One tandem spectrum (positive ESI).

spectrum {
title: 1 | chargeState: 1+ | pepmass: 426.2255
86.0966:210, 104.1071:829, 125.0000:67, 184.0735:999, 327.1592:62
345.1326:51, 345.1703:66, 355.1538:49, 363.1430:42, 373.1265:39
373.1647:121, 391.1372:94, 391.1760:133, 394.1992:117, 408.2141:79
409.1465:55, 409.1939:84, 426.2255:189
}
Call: Probably PC 10:0, C18H36NO8P, as [M+H]+. Estimated probability 0.74. It comes off at 5.2 min.
Fragment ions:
- 426.2255 C18H37NO8P+ (precursor)
- 408.2141 C18H35NO7P+
- 394.1992 C17H33NO7P+
- 184.0735 C5H15NO4P+
- 125.0000 C2H6O4P+
- 104.1071 C5H14NO+
- 86.0966 C5H12N+

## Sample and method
Source given for the study: Ocean Environmental Samples
Instrument: Q Exactive
Method: Q Exactive
Study: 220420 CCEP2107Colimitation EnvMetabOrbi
Keywords: Ocean
